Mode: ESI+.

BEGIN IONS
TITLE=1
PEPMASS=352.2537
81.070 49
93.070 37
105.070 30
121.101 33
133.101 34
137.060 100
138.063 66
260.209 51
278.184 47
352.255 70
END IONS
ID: Small ions: 133.101 C10H13+, 121.101 C9H13+, 105.070 C8H9+, 93.070 C7H9+, 81.070 C6H9+. Observed at 668 s.

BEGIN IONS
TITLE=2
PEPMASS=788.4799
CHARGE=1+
87.044 18 C4H7O2+
89.060 84 C4H9O2+
91.054 10 C7H7+
105.070 100 C8H9+
121.065 83 C8H9O+
131.086 12 C10H11+
133.086 58 C6H13O3+
147.081 15 C10H11O+
177.112 17 C8H17O4+
269.154 16 C18H21O2+
END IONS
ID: Likely formula C40H66O14 ([M+NH4]+, ion C40H70NO14+). Confidence 0.80. Observed at 669 s.

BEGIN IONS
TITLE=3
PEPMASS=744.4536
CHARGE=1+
87.044 17 C4H7O2+
89.060 89 C4H9O2+
91.054 9 C7H7+
105.070 100 C8H9+
121.065 85 C8H9O+
131.086 13 C10H11+
133.086 54 C6H13O3+
147.081 16 C10H11O+
177.112 18 C8H17O4+
269.154 16 C18H21O2+
END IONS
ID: Likely formula C38H62O13 ([M+NH4]+, ion C38H66NO13+). Confidence 0.89. Observed at 670 s.

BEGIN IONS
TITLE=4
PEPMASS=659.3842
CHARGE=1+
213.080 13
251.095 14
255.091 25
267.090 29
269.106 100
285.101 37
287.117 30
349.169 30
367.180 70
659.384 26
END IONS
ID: Formula candidates: C34H61O8P2+ 0.26. Observed at 671 s.

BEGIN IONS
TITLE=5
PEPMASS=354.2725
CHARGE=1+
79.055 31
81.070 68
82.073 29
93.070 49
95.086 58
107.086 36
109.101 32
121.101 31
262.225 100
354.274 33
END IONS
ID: Composition C21H37O4+; not identified further. The selected precursor is its M+1 isotope peak. Confidence 0.92. Observed at 676 s.

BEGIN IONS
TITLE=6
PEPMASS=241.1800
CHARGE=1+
71.049 100 C4H7O+
79.054 13 C6H7+
81.070 41 C6H9+
93.070 31 C7H9+
95.086 24 C7H11+
131.086 11 C10H11+
135.117 24 C10H15+
149.133 14 C11H17+ loss of C3H8O3
159.117 29 C12H15+ loss of C2H10O3
177.128 13 C12H17O+ loss of C2H8O2
END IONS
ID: Likely formula C14H24O3 ([M+H]+, ion C14H25O3+). Confidence 0.87. Observed at 677 s.
Structure candidates for C14H24O3 [M+H]+, most likely first: methyl 12-methoxydodeca-9,11-dienoate, COC=CC=CCCCCCCCC(=O)OC: 0.21; not listed: 0.79

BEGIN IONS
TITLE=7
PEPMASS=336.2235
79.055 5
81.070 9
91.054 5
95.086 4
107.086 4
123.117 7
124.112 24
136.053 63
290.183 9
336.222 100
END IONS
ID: Tentative composition C18H32NaO4+. The selected precursor is its M+1 isotope peak. Confidence 0.65. Observed at 679 s.

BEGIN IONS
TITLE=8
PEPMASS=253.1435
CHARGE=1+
91.054 25 C7H7+
105.070 24 C8H9+
107.049 36 C7H7O+
109.029 100 C6H5O2+
133.101 49 C10H13+
161.096 49 C11H13O+ loss of C3H8O3
171.081 22 C12H11O+ loss of C2H10O3
189.091 64 C12H13O2+ loss of C2H8O2
225.113 70 C12H17O4+ loss of C2H4
253.142 45 C14H21O4+ (precursor)
END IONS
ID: Likely formula C14H20O4 ([M+H]+, ion C14H21O4+). Confidence 0.79. Observed at 683 s.
Structure candidates for C14H20O4 [M+H]+, most likely first: ethyl 7-(3,5-dioxocyclopenten-1-yl)heptanoate, CCOC(=O)CCCCCCC1=CC(=O)CC1=O: 0.08; CCOC(=O)CCCCCCC1C(=O)C=CC1=O (in silico): 0.08; not listed: 0.84

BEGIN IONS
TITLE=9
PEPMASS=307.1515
79.055 32 C6H7+
81.070 32 C6H9+
93.070 27 C7H9+
95.086 26 C7H11+
105.070 29 C8H9+
107.086 62 C8H11+
133.101 24 C10H13+
149.096 24 C10H13O+
275.201 100
307.151 58 C15H24NaO5+ (precursor)
END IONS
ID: Composition C15H24NaO5+; not identified further. This ion alone may not settle the call. Confidence 0.93. Observed at 683 s.

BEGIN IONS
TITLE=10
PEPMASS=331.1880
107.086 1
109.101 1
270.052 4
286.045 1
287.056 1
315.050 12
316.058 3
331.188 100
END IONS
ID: Tentative composition C18H28NaO4+. A better scan would help confirm this. Observed at 684 s.

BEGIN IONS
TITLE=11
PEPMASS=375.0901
81.070 11 C6H9+
140.044 21
157.047 27 C5H10NaO4+
172.035 13
241.032 100 C8H10NaO7+
249.146 7
286.065 11
287.073 8 C10H16NaO8+ loss of C3H4O3
329.084 12 C12H18NaO9+ loss of CH2O2
375.091 89 C13H20NaO11+ (precursor)
END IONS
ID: Likely formula C13H20O11 ([M+Na]+, ion C13H20NaO11+). Confidence 0.78. Observed at 684 s.

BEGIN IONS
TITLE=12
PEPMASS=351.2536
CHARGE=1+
81.070 58 C6H9+
93.070 59 C7H9+
105.070 53 C8H9+
107.086 43 C8H11+
119.086 56 C9H11+
133.101 52 C10H13+
137.060 100 C8H9O2+
147.117 55 C11H15+
259.206 90 C18H27O+ loss of C3H8O3
351.254 49 C21H35O4+ (precursor)
END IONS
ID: Tentatively the lipid MG 18:4 (C21H34O4, [M+H]+). Confidence 0.53. Observed at 685 s.

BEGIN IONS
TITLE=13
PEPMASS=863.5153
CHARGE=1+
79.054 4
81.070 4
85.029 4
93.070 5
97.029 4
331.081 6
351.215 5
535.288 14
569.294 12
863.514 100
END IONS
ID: Small ions: 97.029 C5H5O2+, 93.070 C7H9+, 85.029 C4H5O2+, 81.070 C6H9+, 79.054 C6H7+. Observed at 686 s.

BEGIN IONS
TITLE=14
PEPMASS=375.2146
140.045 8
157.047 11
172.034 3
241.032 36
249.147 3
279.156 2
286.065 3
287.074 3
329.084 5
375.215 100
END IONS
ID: Likely formula C20H32O5 ([M+Na]+, ion C20H32NaO5+). Observed at 687 s.

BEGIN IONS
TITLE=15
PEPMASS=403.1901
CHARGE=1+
116.017 18 C4H6NOS+
178.123 19 C11H16NO+
208.133 31 C12H18NO2+
254.121 29 C13H20NO2S+
254.175 26 C14H24NO3+
282.152 19 C15H24NO2S+
311.142 22 C15H23N2O3S+ loss of C3H8O3
339.191 22 C17H27N2O5+ loss of CH4OS
385.180 100 C18H29N2O5S+ loss of H2O
403.190 32 C18H31N2O6S+ (precursor)
END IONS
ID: Likely formula C18H30N2O6S ([M+H]+, ion C18H31N2O6S+). Confidence 0.80. Observed at 687 s.

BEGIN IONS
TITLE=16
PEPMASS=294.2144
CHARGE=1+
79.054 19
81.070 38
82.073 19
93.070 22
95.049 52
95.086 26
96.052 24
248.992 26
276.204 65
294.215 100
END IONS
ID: Composition C18H29O3+; not identified further. The selected precursor is its M+1 isotope peak. Observed at 689 s.

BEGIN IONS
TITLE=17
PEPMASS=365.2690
81.070 57 C6H9+
85.065 49 C5H9O+
93.070 37 C7H9+
109.065 40 C7H9O+
123.081 57 C8H11O+
135.117 40 C10H15+
179.143 43 C12H19O+
263.201 49 C17H27O2+
301.143 88
347.259 100 C22H35O3+ loss of H2O
END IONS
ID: Likely formula C22H36O4 ([M+H]+, ion C22H37O4+). Confidence 0.84. Observed at 690 s.

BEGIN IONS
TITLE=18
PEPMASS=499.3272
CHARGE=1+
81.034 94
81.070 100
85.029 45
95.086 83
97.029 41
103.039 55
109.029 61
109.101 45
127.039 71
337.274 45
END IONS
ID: Mass differences fit C6H10O5 to 337.274. Small ions: 127.039 C6H7O3+, 109.101 C8H13+, 109.029 C6H5O2+, 103.039 C4H7O3+, 97.029 C5H5O2+, 95.086 C7H11+, 85.029 C4H5O2+, 81.070 C6H9+, 81.034 C5H5O+. Observed at 690 s.

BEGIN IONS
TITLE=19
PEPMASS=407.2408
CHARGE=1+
81.070 18 C6H9+
93.070 11 C7H9+
95.086 13 C7H11+
105.070 11 C8H9+
107.086 10 C8H11+
119.086 10 C9H11+
361.236 50 C20H34NaO4+ loss of CH2O2
371.259 13
389.270 11
407.239 100 C21H36NaO6+ (precursor)
END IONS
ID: Likely formula C21H36O6 ([M+Na]+, ion C21H36NaO6+). Confidence 0.89. Observed at 692 s.

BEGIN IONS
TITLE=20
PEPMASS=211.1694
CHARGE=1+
81.034 58 C5H5O+
81.070 100 C6H9+
83.049 34 C5H7O+
91.054 34 C7H7+
95.086 31 C7H11+
105.070 41 C8H9+
119.086 37
123.117 39 C9H15+ loss of C4H8O2
147.117 70 C11H15+ loss of C2H8O2
165.128 35 C11H17O+ loss of C2H6O
END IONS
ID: Likely formula C13H22O2 ([M+H]+, ion C13H23O2+). Confidence 0.79. Observed at 692 s.

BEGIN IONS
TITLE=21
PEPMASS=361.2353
109.101 2 C8H13+
116.017 4
118.012 7
212.091 3
275.162 2 C15H24NaO3+ loss of C5H10O
287.123 6
297.183 3
315.120 2
315.193 18 C18H28NaO3+ loss of C2H6O
361.236 100 C20H34NaO4+ (precursor)
END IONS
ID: Likely formula C20H34O4 ([M+Na]+, ion C20H34NaO4+). Class: Prenol lipids. Confidence 0.87. Observed at 695 s.

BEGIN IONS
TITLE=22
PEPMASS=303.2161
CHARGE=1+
81.070 40 C6H9+
91.054 43 C7H7+
105.070 71 C8H9+
119.086 59 C9H11+
133.101 51 C10H13+
147.117 100 C11H15+
159.117 35 C12H15+
165.128 28 C11H17O+
175.112 31
193.122 60
END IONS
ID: Tentative composition C16H31O5+. This ion alone may not settle the call. Confidence 0.70. Observed at 695 s.

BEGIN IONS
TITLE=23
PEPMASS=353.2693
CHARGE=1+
79.054 47 C6H7+
81.070 97 C6H9+
93.070 80 C7H9+
95.086 86 C7H11+
107.086 51 C8H11+
109.101 34 C8H13+
121.101 45 C9H13+
135.117 36 C10H15+
243.211 36 C18H27+
261.221 100 C18H29O+ loss of C3H8O3
END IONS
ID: Tentatively the lipid MG 18:3 (C21H36O4, [M+H]+). Confidence 0.56. Observed at 699 s.

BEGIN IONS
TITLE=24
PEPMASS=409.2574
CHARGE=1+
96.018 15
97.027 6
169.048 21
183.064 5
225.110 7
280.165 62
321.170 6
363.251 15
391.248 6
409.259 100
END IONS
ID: Mass differences fit CH2O2 to 363.251. Observed at 699 s.

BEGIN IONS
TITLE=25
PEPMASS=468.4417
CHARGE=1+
81.070 6 C6H9+
83.086 3 C6H11+
84.081 8 C5H10N+
85.065 10 C5H9O+
102.092 30 C5H12NO+
123.117 3 C9H15+
311.294 55 C20H39O2+
328.322 7 C20H42NO2+
368.353 55 C23H46NO2+
468.442 100 C29H58NO3+ (precursor)
END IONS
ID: Likely CCCCCCCCCCCCCCCCCC(=O)OCCN1C(C)(C)CC(O)CC1(C)C or a close isomer (C29H57NO3, [M+H]+). Class: Fatty Acyls. Confidence 0.71. Observed at 700 s.
Structure candidates for C29H57NO3 [M+H]+, most likely first: CCCCCCCCCCCCCCCCCC(=O)OCCN1C(C)(C)CC(O)CC1(C)C: 0.71; not listed: 0.29

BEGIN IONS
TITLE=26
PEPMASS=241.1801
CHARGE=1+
79.055 31 C6H7+
81.070 100 C6H9+
93.070 74 C7H9+
95.086 35 C7H11+
107.086 35 C8H11+
133.101 21
135.117 26 C10H15+
149.133 65 C11H17+ loss of C3H8O3
159.117 38 C12H15+ loss of C2H10O3
195.138 26 C12H19O2+ loss of C2H6O
END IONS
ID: Tentatively the lipid FA 12:2;O ethyl ester (C14H24O3, [M+H]+). Confidence 0.58. Observed at 703 s.

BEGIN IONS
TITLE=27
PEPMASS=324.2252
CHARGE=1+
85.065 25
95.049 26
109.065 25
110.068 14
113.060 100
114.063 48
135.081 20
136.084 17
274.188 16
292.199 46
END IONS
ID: Tentative composition C19H31O4+. The selected precursor is its M+1 isotope peak. Confidence 0.78. Observed at 703 s.

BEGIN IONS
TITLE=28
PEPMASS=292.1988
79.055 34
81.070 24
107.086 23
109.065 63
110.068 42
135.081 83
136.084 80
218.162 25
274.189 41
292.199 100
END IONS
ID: Composition C18H27O3+; not identified further. The selected precursor is its M+1 isotope peak. Confidence 0.98. Observed at 703 s.

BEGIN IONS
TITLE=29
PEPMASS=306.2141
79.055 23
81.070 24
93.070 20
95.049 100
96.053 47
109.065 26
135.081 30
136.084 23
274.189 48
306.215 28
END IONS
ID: Composition C19H29O3+; not identified further. The selected precursor is its M+1 isotope peak. Confidence 0.98. Observed at 705 s.

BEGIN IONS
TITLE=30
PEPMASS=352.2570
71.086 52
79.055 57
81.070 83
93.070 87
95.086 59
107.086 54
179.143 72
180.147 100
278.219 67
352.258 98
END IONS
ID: Composition C21H35O4+; not identified further. The selected precursor is its M+1 isotope peak. Confidence 0.96. Observed at 706 s.

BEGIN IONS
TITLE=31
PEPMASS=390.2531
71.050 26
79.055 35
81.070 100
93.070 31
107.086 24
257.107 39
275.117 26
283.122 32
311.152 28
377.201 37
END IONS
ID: Small ions: 107.086 C8H11+, 93.070 C7H9+, 81.070 C6H9+, 79.055 C6H7+, 71.050 C4H7O+. Observed at 706 s.

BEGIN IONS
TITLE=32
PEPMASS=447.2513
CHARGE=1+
79.055 69 C6H7+
91.054 54 C7H7+
93.070 67 C7H9+
98.984 100 H4O4P+
105.070 77 C8H9+
107.086 88 C8H11+
119.086 54 C9H11+
125.096 52 C8H13O+
133.101 54 C10H13+
275.201 68 C18H27O2+
END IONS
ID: Tentative composition C22H40O7P+. A better scan would help confirm this. Confidence 0.68. Observed at 707 s.

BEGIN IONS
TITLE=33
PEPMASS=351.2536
79.055 60 C6H7+
81.070 75 C6H9+
93.070 88 C7H9+
95.086 67 C7H11+
107.086 61 C8H11+
121.101 58 C9H13+
133.101 56 C10H13+
179.143 57 C12H19O+
259.206 73 C18H27O+ loss of C3H8O3
351.254 100 C21H35O4+ (precursor)
END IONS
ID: Tentatively the lipid MG 18:3;O (C21H36O5, [M+H-H2O]+). Confidence 0.63. Observed at 708 s.

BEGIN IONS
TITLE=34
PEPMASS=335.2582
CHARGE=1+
79.055 20 C6H7+
81.070 40 C6H9+
93.070 24 C7H9+
95.086 27 C7H11+
105.070 21 C8H9+
107.086 19 C8H11+
119.086 29 C9H11+
275.201 29 C18H27O2+ loss of C3H8O
289.180 44
335.258 100 C21H35O3+ (precursor)
END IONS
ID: Composition C21H35O3+; not identified further. Confidence 0.99. Observed at 708 s.

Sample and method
Species named by the depositors: Solanum lycopersicum
Acquired on: Q Exactive
Study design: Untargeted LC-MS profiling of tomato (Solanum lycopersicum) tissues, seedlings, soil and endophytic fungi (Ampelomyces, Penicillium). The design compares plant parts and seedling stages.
Run details: method: Scherzo column, positive ESI, Q Exactive; extract: methanol-water (1:1); material: soil
Title: Tomato Endophyte Positive Mode
